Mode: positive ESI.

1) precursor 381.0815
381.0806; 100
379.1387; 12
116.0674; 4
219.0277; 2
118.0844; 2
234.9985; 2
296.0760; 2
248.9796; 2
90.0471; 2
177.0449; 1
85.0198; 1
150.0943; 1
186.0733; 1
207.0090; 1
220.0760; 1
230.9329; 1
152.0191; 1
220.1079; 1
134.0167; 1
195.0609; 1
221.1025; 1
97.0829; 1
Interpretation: Losses from the precursor: C6H10O5 to 219.0277. Fragments with one fitting formula: 118.0844 C5H12NO2+. Formula: undetermined. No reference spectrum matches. tR 0.3 min.

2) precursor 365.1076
365.1071; 100 precursor
203.0523; 25 C6H12NaO6+ loss of C6H10O5
185.0408; 9 C6H10NaO5+ loss of C6H12O6
204.0569; 4
363.1671; 3
363.2023; 2
363.1041; 2
160.0771; 2
116.0691; 2
148.0587; 1
258.0283; 1
304.1779; 1
281.0719; 1
143.0642; 1
261.0614; 1
104.0640; 1
127.0350; 1
219.0567; 1
84.0398; 1
134.0866; 1
231.0766; 1
314.1697; 1
Interpretation: Best ion formula, uncertain: C12H22NaO11+. Confidence 0.86. tR 0.3 min.

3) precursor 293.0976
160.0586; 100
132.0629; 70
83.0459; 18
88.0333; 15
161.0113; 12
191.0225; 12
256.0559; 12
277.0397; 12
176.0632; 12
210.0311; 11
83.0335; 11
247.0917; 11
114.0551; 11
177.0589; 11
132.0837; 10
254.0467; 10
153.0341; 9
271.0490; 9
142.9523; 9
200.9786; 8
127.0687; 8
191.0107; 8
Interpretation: Losses from the precursor: CH2O2 to 247.0917. Fragments with one fitting formula: 114.0551 C5H8NO2+. Formula: undetermined. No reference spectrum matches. tR 0.4 min.

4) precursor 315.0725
105.0314; 100
249.0050; 16
147.0271; 14
195.1037; 14
224.0658; 14
297.0581; 14 C14H9N4O4+ loss of H2O
241.1242; 13
101.0564; 12
135.0605; 12
136.9299; 12
156.9822; 12
121.0601; 11
256.9594; 11
149.0521; 11
213.0521; 11
298.0587; 11
106.0388; 10 C5H4N3+
116.0352; 10 C4H6NO3+ loss of C10H5N3O2
150.0950; 10
229.0485; 10
117.0537; 10
166.0182; 10
Interpretation: Best ion formula, uncertain: C14H11N4O5+. A better scan would help confirm this. Confidence 0.76. tR 0.4 min.

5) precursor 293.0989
160.0601; 100 C6H10NO4+ loss of C4H7NO4
132.0638; 28 C5H10NO3+ loss of C5H7NO5
293.1000; 24 precursor
161.0637; 14
83.0445; 12
81.0298; 10
190.9682; 10
290.6839; 9
209.0683; 8
259.0658; 8
74.9341; 7
98.9567; 7
114.0537; 7 C5H8NO2+ loss of C5H9NO6
191.0231; 7
158.0975; 7
273.0954; 7
135.9743; 6
157.0110; 6 C6H5O5+ loss of C4H12N2O3
114.0897; 6 C6H12NO+ loss of C4H5NO7
194.9380; 6
225.0265; 6
129.0154; 6
Interpretation: [M+H]+ of C10H16N2O8; best candidate, uncertain: EDTA, O=C(O)CN(CCN(CC(=O)O)CC(=O)O)CC(=O)O. Confidence 0.58. tR 0.4 min.
Ranked candidates for C10H16N2O8 [M+H]+: EDTA, O=C(O)CN(CCN(CC(=O)O)CC(=O)O)CC(=O)O, p=58%; not listed, p=42%

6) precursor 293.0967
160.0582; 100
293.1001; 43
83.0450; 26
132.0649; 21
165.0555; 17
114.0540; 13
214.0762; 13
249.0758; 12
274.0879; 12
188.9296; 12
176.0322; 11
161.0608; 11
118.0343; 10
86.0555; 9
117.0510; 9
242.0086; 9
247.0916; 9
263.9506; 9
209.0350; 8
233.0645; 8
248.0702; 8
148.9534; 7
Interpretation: The ion is C10H17N2O8+. tR 0.4 min.

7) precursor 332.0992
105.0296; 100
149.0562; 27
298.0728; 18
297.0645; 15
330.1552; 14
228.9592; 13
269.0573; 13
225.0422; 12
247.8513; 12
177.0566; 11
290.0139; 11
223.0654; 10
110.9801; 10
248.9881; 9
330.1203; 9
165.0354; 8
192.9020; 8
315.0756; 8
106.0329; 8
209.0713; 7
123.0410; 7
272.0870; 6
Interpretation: The ion is C13H18NO9+. A better scan would help confirm this. Much of the strong signal is not assigned to this ion. tR 0.8 min.

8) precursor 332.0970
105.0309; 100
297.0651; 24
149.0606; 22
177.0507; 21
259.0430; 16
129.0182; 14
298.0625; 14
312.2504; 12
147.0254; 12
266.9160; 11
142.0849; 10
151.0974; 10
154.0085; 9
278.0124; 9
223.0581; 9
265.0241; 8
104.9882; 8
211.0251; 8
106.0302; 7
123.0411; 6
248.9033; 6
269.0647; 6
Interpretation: The ion is C13H18NO9+. A better scan would help confirm this. Much of the strong signal is not assigned to this ion. tR 0.9 min.

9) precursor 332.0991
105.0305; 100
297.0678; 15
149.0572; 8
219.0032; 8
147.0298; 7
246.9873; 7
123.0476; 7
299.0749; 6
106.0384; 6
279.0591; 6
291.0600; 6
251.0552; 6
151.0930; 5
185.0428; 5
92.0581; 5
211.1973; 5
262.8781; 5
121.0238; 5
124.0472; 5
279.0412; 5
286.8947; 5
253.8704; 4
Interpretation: The ion is C13H18NO9+. A better scan would help confirm this. Much of the strong signal is not assigned to this ion. tR 0.9 min.

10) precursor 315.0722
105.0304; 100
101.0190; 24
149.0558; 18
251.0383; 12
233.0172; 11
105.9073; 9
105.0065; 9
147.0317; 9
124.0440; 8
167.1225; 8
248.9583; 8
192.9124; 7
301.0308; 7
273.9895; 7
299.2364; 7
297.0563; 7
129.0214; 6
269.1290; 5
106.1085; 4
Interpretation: Best ion formula, uncertain: C13H15O9+. This ion alone may not settle the call. Much of the strong signal is not assigned to this ion. tR 0.9 min.

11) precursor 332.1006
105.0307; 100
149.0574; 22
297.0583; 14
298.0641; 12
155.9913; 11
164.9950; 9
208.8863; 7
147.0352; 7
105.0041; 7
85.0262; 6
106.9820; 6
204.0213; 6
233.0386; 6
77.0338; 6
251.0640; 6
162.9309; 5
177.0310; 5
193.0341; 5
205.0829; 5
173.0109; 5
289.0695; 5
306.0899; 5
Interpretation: Best ion formula, uncertain: C13H18NO9+. A better scan would help confirm this. Much of the strong signal is not assigned to this ion. tR 0.9 min.

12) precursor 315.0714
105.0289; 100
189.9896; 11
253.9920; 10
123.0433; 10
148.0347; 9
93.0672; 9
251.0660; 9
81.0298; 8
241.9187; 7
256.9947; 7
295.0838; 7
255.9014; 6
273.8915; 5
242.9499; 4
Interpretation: The ion is C13H15O9+. A better scan would help confirm this. Much of the strong signal is not assigned to this ion. tR 1.0 min.

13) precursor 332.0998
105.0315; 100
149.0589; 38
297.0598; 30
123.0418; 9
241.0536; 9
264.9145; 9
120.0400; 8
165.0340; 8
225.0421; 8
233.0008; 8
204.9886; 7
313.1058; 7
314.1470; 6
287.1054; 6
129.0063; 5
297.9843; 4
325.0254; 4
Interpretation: The ion is C13H18NO9+. A better scan would help confirm this. Much of the strong signal is not assigned to this ion. tR 1.0 min.

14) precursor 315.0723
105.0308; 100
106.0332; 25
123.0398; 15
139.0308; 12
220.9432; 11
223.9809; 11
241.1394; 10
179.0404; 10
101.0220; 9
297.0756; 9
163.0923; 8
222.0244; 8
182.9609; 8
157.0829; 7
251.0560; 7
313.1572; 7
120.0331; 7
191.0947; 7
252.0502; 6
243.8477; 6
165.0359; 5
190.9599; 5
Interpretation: The ion is C13H15O9+. A better scan would help confirm this. Much of the strong signal is not assigned to this ion. tR 1.0 min.

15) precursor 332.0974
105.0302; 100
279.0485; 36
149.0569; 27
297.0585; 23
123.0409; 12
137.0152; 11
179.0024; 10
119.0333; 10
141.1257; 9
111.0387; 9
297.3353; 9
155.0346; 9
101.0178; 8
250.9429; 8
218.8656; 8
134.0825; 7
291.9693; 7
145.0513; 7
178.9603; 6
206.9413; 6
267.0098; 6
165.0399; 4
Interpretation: The ion is C13H18NO9+. A better scan would help confirm this. Much of the strong signal is not assigned to this ion. tR 1.0 min.

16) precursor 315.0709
105.0309; 100
233.0306; 22 C9H5N4O4+ loss of C5H6O
104.0775; 13
199.9332; 13
165.0535; 12
149.0589; 10
163.0397; 9 C9H7O3+ loss of C5H4N4O2
116.8592; 9
235.9535; 9
106.0332; 9
258.0761; 9
175.0882; 8
232.9058; 8
300.0392; 8
217.0385; 7
123.0425; 7
216.9149; 7
286.8906; 7
101.0191; 7
279.0290; 7
297.1883; 7
274.9490; 6
Interpretation: Best ion formula, uncertain: C14H11N4O5+. A better scan would help confirm this. Confidence 0.73. tR 1.0 min.

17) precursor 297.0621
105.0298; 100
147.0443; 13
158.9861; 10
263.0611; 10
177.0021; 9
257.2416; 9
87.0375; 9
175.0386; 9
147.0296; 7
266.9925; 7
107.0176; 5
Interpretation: Best ion formula, uncertain: C13H13O8+. A better scan would help confirm this. Much of the strong signal is not assigned to this ion. tR 1.0 min.

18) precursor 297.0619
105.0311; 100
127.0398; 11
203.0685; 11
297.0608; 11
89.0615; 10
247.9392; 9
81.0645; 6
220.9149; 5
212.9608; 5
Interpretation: Best ion formula, uncertain: C13H13O8+. A better scan would help confirm this. Much of the strong signal is not assigned to this ion. tR 1.0 min.

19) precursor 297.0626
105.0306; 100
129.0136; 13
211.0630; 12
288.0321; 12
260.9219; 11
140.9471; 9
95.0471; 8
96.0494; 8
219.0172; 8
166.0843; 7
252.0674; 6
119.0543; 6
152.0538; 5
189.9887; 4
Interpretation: Best ion formula, uncertain: C13H13O8+. A better scan would help confirm this. Much of the strong signal is not assigned to this ion. tR 1.0 min.

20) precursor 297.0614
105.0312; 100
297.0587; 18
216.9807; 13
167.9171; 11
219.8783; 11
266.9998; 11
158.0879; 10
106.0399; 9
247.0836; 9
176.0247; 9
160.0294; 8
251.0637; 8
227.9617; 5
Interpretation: Best ion formula, uncertain: C13H13O8+. A better scan would help confirm this. Much of the strong signal is not assigned to this ion. tR 1.0 min.

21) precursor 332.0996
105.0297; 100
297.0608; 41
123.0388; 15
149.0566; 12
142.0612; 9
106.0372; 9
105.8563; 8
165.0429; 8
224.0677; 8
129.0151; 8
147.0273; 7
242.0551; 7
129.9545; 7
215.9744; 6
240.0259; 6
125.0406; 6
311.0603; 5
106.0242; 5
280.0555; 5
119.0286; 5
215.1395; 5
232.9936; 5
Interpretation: The ion is C13H18NO9+. A better scan would help confirm this. Much of the strong signal is not assigned to this ion. tR 1.1 min.

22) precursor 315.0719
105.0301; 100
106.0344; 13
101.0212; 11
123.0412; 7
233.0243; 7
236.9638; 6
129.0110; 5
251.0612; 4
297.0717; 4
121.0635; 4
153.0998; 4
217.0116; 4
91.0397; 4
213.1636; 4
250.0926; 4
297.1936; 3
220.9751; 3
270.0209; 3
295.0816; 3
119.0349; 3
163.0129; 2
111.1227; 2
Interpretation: The ion is C13H15O9+. This ion alone may not settle the call. Much of the strong signal is not assigned to this ion. tR 1.2 min.

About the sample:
Sample origin: Citrus sinensis
Mass spectrometer: maXis 4G
Study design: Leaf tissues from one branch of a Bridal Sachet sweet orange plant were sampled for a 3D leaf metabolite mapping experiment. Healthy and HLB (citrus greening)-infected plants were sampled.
Material: leaf
Extract: ethanol (100%)
Project: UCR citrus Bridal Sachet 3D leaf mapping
